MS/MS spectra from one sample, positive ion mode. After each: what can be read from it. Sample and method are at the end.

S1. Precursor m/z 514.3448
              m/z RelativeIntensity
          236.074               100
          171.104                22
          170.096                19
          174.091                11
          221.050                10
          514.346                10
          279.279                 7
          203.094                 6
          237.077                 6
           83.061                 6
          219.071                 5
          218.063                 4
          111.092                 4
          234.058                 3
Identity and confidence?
Ion formula probably C30H48N3O2S+. (p = 0.53). Elutes at 0.7 min.
Peak formulas, by exact mass: m/z 83.061 C4H7N2+ | m/z 111.092 C6H11N2+ | m/z 279.279 C18H35N2+ | m/z 514.346 C30H48N3O2S+ precursor

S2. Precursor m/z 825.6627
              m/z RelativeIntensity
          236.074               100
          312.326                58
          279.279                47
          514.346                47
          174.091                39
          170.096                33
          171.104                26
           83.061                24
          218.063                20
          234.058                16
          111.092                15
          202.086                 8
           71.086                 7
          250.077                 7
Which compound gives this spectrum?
Low-mass fragments fit 71.086 C5H11+. Elutes at 0.7 min.

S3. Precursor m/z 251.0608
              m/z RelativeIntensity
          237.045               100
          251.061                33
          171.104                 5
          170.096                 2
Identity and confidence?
Ion formula probably C10H11N4O2S+. (p = 0.56). Elutes at 1.2 min.
Peak formulas, by exact mass: m/z 237.045 C9H9N4O2S+ | m/z 251.061 C10H11N4O2S+ precursor

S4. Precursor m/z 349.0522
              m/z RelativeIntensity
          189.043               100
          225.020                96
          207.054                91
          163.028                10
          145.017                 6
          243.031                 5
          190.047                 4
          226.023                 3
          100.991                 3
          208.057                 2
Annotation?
Candidate ion formulas, none certain: C15H14ClN4O2S+ (score 0.09, explains 100%). Elutes at 2.4 min.

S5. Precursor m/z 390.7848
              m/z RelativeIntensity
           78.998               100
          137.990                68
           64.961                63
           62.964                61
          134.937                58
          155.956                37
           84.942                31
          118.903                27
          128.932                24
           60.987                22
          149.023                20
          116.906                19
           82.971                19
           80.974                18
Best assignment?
Likely inorganic or metal-containing ion. (p = 0.80). Elutes at 3.1 min.

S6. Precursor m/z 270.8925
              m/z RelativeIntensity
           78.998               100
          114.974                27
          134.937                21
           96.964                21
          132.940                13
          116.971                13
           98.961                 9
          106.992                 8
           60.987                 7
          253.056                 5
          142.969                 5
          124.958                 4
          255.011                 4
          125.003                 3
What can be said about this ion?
Likely inorganic or metal-containing ion. (p = 0.80). Elutes at 3.8 min.

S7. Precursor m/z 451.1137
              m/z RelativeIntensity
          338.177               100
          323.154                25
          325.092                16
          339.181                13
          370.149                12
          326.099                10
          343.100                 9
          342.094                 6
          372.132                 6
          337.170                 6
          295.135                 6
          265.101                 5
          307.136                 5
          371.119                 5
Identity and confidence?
Candidate ion formulas, none certain: C24H23N2O3S2+ (score 0.18, explains 94%). Elutes at 4.5 min.

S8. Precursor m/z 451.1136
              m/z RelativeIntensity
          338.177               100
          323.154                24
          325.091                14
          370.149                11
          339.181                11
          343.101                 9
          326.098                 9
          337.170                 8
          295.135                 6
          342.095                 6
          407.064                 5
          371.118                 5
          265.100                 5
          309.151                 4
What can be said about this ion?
Candidate ion formulas, none certain: C24H23N2O3S2+ (score 0.20, explains 94%). Elutes at 4.9 min.

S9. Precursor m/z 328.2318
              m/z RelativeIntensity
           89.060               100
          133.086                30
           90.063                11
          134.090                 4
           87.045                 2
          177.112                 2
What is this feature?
Ion formula probably C14H34NO7+. (p = 0.51). Elutes at 5.4 min.
Peak formulas, by exact mass: m/z 89.060 C4H9O2+ | m/z 133.086 C6H13O3+

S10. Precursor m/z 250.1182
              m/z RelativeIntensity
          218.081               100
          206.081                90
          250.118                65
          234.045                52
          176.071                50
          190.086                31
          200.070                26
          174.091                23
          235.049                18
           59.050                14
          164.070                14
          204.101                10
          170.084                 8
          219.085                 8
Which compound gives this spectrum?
Likely formula C12H15N3O3 ([M+H]+, ion C12H16N3O3+). (p = 0.88). Elutes at 7.5 min.
Peak formulas, by exact mass: m/z 59.050 C3H7O+ | m/z 164.070 C9H10NO2+ | m/z 176.071 C10H10NO2+ | m/z 190.086 C11H12NO2+ | m/z 206.081 C11H12NO3+ | m/z 250.118 C12H16N3O3+ precursor

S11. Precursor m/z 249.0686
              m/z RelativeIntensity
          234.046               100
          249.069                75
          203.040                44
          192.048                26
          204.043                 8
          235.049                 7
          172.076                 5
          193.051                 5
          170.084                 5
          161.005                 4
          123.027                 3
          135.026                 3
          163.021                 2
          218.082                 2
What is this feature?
Likely formula C12H12N2O2S ([M+H]+, ion C12H13N2O2S+). (p = 0.72). Elutes at 8.2 min.
Peak formulas, by exact mass: m/z 161.005 C9H5OS+ | m/z 172.076 C11H10NO+ | m/z 192.048 C10H10NOS+ | m/z 249.069 C12H13N2O2S+ precursor

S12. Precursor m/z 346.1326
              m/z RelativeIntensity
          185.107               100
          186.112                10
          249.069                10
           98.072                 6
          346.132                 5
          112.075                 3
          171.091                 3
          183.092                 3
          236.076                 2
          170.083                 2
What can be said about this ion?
Ion formula probably C16H20N5O2S+. (p = 0.67). Elutes at 8.3 min.
Peak formulas, by exact mass: m/z 98.072 C4H8N3+ | m/z 185.107 C12H13N2+ | m/z 249.069 C12H13N2O2S+ | m/z 346.132 C16H20N5O2S+ precursor

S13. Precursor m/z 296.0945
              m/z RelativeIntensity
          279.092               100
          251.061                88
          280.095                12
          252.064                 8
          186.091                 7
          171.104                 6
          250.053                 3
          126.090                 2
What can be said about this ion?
Candidate ion formulas, none certain: C14H18NO4S+ (score 0.49, explains 78%); C17H14NO4+ (score 0.11, explains 96%). Elutes at 8.3 min.

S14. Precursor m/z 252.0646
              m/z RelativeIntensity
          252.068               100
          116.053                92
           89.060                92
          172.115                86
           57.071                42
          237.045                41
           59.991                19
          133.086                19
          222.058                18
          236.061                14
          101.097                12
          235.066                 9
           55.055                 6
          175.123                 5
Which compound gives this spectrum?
Low-mass fragments fit 89.060 C4H9O2+, 57.071 C4H9+, 55.055 C4H7+. Elutes at 9.5 min.

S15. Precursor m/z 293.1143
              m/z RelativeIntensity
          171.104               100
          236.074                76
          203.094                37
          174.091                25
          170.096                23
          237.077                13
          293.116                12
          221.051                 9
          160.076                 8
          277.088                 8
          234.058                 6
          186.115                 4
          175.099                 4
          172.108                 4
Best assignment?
[M+H]+ of C14H17N3O2S; best candidate, uncertain: CC=NNS(=O)(=O)c1cccc2c(N(C)C)cccc12. Likely class: Naphthalenes. What was isolated is the M+1 isotope of that ion. (p = 0.51). Elutes at 12.9 min.

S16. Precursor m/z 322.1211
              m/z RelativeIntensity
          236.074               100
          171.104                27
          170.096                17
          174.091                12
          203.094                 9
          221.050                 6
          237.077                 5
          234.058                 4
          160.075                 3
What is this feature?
Ion formula probably C15H20N3O3S+. Likely class: Naphthalenes. (p = 0.69). Elutes at 15.6 min.

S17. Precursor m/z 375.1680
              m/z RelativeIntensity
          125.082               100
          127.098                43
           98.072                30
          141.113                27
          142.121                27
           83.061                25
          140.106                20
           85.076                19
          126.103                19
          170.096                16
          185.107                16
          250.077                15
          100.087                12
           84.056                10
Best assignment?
Low-mass fragments fit 85.076 C4H9N2+. Elutes at 16.0 min.

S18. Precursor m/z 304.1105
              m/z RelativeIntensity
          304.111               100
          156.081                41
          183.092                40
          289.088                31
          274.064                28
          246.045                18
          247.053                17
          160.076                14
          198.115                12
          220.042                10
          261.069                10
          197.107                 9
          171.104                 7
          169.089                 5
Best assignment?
Likely formula C15H17N3O2S ([M+H]+, ion C15H18N3O2S+). (p = 0.88). Elutes at 17.3 min.
Peak formulas, by exact mass: m/z 156.081 C11H10N+ | m/z 160.076 C10H10NO+ | m/z 183.092 C12H11N2+ | m/z 197.107 C13H13N2+ | m/z 220.042 C11H10NO2S+ | m/z 247.053 C12H11N2O2S+ | m/z 261.069 C13H13N2O2S+ | m/z 274.064 C13H12N3O2S+ | m/z 304.111 C15H18N3O2S+ precursor

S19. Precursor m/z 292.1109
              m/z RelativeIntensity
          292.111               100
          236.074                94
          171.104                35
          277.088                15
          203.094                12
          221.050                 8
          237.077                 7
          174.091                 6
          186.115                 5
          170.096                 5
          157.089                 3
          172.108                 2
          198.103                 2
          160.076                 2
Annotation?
[M+H]+ of C14H17N3O2S; best candidate, uncertain: CC=NNS(=O)(=O)c1cccc2c(N(C)C)cccc12. Likely class: Naphthalenes. (p = 0.57). Elutes at 18.8 min.
Ranked candidates for C14H17N3O2S [M+H]+: 57% CC=NNS(=O)(=O)c1cccc2c(N(C)C)cccc12 | 43% something else

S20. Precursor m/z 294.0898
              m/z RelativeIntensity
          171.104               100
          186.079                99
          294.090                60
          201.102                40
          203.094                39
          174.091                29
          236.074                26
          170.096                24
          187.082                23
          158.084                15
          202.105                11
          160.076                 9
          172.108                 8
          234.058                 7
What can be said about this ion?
Likely formula C13H15N3O3S ([M+H]+, ion C13H16N3O3S+). Likely class: Naphthalenes. (p = 0.90). Elutes at 19.4 min.
Peak formulas, by exact mass: m/z 160.076 C10H10NO+ | m/z 201.102 C12H13N2O+ | m/z 234.058 C12H12NO2S+ | m/z 294.090 C13H16N3O3S+ precursor

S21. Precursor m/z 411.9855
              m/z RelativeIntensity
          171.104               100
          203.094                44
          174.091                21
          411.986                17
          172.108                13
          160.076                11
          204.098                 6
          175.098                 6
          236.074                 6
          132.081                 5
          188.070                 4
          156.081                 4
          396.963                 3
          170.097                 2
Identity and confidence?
Ion formula probably C14H15Cl3N3O3S+. What was isolated is the M+2 isotope of that ion. (p = 0.50). Elutes at 19.7 min.

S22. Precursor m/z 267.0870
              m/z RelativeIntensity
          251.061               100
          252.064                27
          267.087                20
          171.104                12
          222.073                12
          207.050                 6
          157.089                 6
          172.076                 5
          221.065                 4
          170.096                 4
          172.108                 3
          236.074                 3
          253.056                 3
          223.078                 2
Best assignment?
Likely formula C13H15NO3S ([M+H]+, ion C13H16NO3S+). What was isolated is the M+1 isotope of that ion. (p = 0.79). Elutes at 21.1 min.

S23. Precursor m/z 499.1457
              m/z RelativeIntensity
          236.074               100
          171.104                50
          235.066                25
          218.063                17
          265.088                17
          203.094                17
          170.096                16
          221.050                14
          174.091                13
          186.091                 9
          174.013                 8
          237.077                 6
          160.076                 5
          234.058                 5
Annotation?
Ion formula probably C24H27N4O4S2+. (p = 0.61). Elutes at 21.3 min.
Peak formulas, by exact mass: m/z 160.076 C10H10NO+ | m/z 186.091 C12H12NO+ | m/z 218.063 C12H12NOS+ | m/z 221.050 C9H9N4OS+ | m/z 235.066 C10H11N4OS+

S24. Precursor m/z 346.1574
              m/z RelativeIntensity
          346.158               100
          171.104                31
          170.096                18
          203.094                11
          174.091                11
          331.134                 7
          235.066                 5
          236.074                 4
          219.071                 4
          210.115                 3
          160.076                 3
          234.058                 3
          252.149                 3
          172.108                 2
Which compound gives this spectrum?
Likely formula C18H23N3O2S ([M+H]+, ion C18H24N3O2S+). (p = 0.75). Elutes at 21.8 min.
Peak formulas, by exact mass: m/z 160.076 C10H10NO+ | m/z 234.058 C12H12NO2S+ | m/z 252.149 C16H18N3+ | m/z 346.158 C18H24N3O2S+ precursor

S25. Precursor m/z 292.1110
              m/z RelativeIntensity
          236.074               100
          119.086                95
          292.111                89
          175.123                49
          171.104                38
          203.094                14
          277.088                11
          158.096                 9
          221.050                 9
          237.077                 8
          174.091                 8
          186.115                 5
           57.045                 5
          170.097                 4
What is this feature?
Likely formula C14H17N3O2S ([M+H]+, ion C14H18N3O2S+). Likely class: Naphthalenes. (p = 0.75). Elutes at 22.3 min.
Ranked candidates for C14H17N3O2S [M+H]+: 16% CC=NNS(=O)(=O)c1cccc2c(N(C)C)cccc12 | 84% something else
Peak formulas, by exact mass: m/z 57.045 C2H5N2+ | m/z 119.086 C9H11+ | m/z 158.096 C11H12N+ | m/z 175.123 C11H15N2+ | m/z 292.111 C14H18N3O2S+ precursor

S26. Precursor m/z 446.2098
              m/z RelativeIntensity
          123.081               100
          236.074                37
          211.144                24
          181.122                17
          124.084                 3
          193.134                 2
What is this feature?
Candidate ion formulas, none certain: C23H32N3O4S+ (score 0.27, explains 95%). Elutes at 22.5 min.

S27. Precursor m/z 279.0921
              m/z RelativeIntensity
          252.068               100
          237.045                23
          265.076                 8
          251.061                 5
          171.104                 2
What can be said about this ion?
Candidate ion formulas, none certain: C19H16Cl+ (score 0.44, explains 93%). Neutral losses: C3H6 to 237.045. Elutes at 23.3 min.

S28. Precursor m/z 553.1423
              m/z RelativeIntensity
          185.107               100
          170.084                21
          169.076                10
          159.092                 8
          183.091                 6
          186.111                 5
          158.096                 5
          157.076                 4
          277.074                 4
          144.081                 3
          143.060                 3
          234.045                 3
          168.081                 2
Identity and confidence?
Ion formula probably C24H25N8O4S2+. (p = 0.55). Elutes at 25.3 min.
Peak formulas, by exact mass: m/z 157.076 C10H9N2+ | m/z 158.096 C11H12N+ | m/z 159.092 C10H11N2+ | m/z 185.107 C12H13N2+

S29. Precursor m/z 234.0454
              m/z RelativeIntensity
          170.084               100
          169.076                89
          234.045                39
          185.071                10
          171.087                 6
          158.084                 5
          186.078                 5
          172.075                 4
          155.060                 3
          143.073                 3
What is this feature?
Candidate ion formulas, none certain: C7H13N3O2PS+ (score 0.29, explains 94%). Elutes at 25.7 min.

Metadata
Source given for the study: environmental samples
Study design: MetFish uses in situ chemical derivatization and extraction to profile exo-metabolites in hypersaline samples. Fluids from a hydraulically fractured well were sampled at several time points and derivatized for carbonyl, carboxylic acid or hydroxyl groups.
Method: carbonyl derivatization
Title: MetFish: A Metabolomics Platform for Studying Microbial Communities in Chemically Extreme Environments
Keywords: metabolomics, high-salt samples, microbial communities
